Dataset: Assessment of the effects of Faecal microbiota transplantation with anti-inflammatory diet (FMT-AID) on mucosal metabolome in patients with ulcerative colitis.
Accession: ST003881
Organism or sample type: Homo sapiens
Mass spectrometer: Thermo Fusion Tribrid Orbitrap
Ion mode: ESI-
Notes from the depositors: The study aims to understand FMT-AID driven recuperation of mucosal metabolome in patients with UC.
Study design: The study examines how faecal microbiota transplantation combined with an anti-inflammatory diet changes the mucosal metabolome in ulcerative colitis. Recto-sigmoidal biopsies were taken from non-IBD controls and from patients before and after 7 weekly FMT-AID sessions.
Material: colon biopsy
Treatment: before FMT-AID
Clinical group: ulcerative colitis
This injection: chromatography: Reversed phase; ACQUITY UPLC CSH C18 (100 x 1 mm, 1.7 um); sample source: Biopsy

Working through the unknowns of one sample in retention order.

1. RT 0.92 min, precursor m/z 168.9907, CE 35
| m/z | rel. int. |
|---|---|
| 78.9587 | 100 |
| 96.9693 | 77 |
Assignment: Likely Glyceraldehyde 3-phosphate, O=CC(O)COP(=O)(O)O (C3H7O6P, [M-H]-). Confidence 0.72.
Assigned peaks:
78.9587 O3P- metaphosphate
96.9693 H2O4P- dihydrogen phosphate
Ranked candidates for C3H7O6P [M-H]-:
72% Glyceraldehyde 3-phosphate, O=CC(O)COP(=O)(O)O
28% something else

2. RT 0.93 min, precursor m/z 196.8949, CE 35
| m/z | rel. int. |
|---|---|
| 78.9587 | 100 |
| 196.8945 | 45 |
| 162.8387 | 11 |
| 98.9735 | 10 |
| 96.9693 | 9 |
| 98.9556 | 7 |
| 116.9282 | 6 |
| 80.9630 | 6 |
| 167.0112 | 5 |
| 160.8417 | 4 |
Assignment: Reads as inorganic or metal-containing ion. Confidence 0.80.

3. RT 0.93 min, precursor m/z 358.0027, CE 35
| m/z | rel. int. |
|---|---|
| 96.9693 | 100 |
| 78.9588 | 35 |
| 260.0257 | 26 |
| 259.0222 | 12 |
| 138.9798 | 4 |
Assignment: Composition C6H15O13P2-; not identified further. The selected precursor is its M+1 isotope peak. Confidence 0.97.

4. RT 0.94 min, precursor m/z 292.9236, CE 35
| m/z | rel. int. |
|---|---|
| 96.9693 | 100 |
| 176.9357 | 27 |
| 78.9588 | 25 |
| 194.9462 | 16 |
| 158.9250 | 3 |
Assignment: Reads as inorganic or metal-containing ion. Confidence 0.80.

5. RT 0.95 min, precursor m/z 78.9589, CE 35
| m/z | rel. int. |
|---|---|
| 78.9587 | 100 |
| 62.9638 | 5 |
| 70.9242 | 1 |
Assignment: Composition O3P-; not identified further. Possibly formed in the source.

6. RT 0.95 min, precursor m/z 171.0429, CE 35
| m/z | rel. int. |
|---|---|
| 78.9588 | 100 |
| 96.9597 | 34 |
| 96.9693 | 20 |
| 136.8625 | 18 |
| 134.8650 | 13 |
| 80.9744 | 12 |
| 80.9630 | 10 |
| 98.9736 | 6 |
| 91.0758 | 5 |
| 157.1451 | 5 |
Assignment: Reads as inorganic or metal-containing ion. Confidence 0.80.

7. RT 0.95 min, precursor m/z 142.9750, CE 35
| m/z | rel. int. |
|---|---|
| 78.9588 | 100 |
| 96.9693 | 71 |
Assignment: Tentative composition CH4O6P-. Confidence 0.87.
Assigned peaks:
78.9588 O3P-
96.9693 H2O4P-

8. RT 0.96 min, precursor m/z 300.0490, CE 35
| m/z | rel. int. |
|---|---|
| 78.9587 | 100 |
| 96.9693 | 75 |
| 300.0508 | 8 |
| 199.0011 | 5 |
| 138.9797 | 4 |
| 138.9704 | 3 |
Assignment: [M-H]- of C8H16NO9P; best candidate, uncertain: N-Acetyl-D-Glucosamine 6-Phosphate, CC(=O)NC1C(O)OC(COP(=O)(O)O)C(O)C1O. Class: Organooxygen compounds. Confidence 0.61.
Assigned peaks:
78.9587 O3P-
96.9693 H2O4P-
138.9797 C2H4O5P-
199.0011 C4H8O7P-
300.0508 C8H15NO9P- precursor
Ranked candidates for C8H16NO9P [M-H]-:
61% N-Acetyl-D-Glucosamine 6-Phosphate, CC(=O)NC1C(O)OC(COP(=O)(O)O)C(O)C1O
7% CC(=O)NC(C=O)C(O)C(O)C(O)COP(=O)(O)O
32% something else

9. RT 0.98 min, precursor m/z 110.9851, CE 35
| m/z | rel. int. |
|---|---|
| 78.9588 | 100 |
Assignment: Likely Methyl dihydrogen phosphate, COP(=O)(O)O (CH5O4P, [M-H]-). Confidence 0.81.
Assigned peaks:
78.9588 O3P- metaphosphate
Ranked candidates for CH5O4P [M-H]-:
81% Methyl dihydrogen phosphate, COP(=O)(O)O
19% something else

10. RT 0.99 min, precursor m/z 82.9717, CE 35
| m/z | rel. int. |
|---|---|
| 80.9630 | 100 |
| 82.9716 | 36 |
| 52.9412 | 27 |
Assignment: Reads as inorganic or metal-containing ion. A better scan would help confirm this. Confidence 0.78.

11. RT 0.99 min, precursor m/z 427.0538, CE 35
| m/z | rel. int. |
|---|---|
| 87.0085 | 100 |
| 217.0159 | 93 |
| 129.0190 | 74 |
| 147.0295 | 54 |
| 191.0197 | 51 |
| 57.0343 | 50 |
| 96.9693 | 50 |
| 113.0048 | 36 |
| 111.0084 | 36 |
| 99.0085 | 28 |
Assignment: Unassigned.

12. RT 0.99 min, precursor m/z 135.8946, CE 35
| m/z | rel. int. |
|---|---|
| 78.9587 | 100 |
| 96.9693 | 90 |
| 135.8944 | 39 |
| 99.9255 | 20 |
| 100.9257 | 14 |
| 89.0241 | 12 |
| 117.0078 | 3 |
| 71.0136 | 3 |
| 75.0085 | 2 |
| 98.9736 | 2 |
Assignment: Reads as inorganic or metal-containing ion. Confidence 0.80.

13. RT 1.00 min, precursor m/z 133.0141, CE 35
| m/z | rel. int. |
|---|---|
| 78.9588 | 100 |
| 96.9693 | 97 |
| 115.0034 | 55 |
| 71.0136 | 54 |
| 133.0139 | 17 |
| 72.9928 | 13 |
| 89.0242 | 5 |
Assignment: Composition C4H5O5-; not identified further. Some main peaks are unassigned, so the spectrum may be mixed.

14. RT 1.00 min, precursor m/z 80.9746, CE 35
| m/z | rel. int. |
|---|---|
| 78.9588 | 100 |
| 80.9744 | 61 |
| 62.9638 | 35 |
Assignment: Composition H2O3P-; not identified further. Possibly formed in the source.

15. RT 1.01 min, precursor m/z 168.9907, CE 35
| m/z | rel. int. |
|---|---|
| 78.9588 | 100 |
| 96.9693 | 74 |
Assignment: Likely Glyceraldehyde 3-phosphate, O=CC(O)COP(=O)(O)O (C3H7O6P, [M-H]-). Confidence 0.72.
Assigned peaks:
78.9588 O3P- metaphosphate
96.9693 H2O4P- dihydrogen phosphate
Ranked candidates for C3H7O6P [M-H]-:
72% Glyceraldehyde 3-phosphate, O=CC(O)COP(=O)(O)O
28% something else

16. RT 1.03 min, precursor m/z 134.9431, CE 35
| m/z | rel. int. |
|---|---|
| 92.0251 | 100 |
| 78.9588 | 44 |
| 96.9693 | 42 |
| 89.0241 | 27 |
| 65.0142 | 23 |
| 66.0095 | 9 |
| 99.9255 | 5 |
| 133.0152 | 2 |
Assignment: Not annotated. The spectrum may be mixed.

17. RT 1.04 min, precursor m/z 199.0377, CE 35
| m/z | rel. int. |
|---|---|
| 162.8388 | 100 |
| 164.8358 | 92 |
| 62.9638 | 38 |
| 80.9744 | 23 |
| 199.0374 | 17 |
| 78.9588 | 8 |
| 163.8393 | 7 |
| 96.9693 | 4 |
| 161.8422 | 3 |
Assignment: Ion C5H12O6P-, likely [M-H]- of C5H13O6P; structure open. Some main peaks are unassigned, so the spectrum may be mixed.

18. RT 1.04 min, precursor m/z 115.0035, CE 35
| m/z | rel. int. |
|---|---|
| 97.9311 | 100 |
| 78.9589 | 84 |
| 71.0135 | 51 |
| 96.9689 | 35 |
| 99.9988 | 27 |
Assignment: Tentative composition C4H3O4-. Possibly formed in the source. Some main peaks are unassigned, so the spectrum may be mixed.

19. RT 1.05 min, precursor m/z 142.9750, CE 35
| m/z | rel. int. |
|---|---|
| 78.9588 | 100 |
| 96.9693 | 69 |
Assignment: Tentative composition CH4O6P-. Confidence 0.87.
Assigned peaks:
78.9588 O3P-
96.9693 H2O4P-

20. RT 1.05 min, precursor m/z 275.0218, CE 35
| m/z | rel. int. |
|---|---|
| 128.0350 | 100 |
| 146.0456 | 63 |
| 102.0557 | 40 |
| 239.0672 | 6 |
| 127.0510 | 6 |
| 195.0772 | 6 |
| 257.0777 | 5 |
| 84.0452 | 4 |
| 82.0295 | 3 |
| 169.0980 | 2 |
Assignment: Unknown. The spectrum may be mixed.

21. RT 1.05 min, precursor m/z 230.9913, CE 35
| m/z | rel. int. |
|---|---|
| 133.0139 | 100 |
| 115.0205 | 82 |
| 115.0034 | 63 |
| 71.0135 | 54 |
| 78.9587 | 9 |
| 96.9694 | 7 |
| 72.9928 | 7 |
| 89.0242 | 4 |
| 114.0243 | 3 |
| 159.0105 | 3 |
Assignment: Ion C4H8O9P-, likely [M-H]- of C4H9O9P; structure open. Confidence 0.82. The spectrum may be mixed.
Assigned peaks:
71.0135 C3H3O2-
72.9928 C2HO3-
78.9587 O3P-
96.9694 H2O4P-
115.0034 C4H3O4-
133.0139 C4H5O5-

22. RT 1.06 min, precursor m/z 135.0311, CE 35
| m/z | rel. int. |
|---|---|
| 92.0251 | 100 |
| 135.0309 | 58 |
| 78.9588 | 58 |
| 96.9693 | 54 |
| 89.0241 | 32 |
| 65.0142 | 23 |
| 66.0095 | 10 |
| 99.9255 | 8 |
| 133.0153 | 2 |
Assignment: Composition C5H3N4O-; not identified further.

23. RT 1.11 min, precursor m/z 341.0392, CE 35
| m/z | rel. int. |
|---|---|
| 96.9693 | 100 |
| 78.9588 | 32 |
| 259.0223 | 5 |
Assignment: Reads as inorganic or metal-containing ion. Confidence 0.80.

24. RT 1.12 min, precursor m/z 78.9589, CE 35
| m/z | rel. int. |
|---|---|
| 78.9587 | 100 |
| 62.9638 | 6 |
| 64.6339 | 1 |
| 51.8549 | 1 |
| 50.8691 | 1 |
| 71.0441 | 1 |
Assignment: Composition O3P-; not identified further. Possibly formed in the source.

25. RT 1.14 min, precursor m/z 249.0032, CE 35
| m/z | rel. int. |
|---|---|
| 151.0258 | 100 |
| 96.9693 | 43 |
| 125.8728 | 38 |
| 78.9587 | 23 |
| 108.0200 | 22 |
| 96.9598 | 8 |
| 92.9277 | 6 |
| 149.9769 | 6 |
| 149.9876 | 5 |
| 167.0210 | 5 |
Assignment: Losses from the precursor: H3PO4 to 151.0258.

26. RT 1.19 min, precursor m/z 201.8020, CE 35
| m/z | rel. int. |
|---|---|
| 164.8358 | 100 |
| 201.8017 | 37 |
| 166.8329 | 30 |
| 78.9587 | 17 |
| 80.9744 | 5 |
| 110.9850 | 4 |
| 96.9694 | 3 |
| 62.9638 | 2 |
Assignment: Reads as inorganic or metal-containing ion. Confidence 0.80.

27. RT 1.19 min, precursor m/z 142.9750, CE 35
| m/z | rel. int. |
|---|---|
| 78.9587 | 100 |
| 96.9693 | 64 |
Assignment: Tentative composition CH4O6P-. Confidence 0.87.
Assigned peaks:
78.9587 O3P-
96.9693 H2O4P-

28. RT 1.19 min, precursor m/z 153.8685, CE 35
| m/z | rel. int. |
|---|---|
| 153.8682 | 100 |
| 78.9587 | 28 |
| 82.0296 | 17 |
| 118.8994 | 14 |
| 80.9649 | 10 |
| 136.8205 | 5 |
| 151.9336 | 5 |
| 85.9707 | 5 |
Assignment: Reads as inorganic or metal-containing ion. Confidence 0.80.

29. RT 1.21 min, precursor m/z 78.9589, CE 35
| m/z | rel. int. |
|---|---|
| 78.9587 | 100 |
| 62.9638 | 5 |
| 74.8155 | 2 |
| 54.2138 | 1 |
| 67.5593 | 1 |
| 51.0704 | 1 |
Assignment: Composition O3P-; not identified further. Possibly formed in the source.

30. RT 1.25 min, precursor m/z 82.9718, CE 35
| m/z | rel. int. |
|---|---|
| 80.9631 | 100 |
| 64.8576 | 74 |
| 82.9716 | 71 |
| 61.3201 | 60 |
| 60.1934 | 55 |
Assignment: Reads as inorganic or metal-containing ion. A better scan would help confirm this. Confidence 0.78.
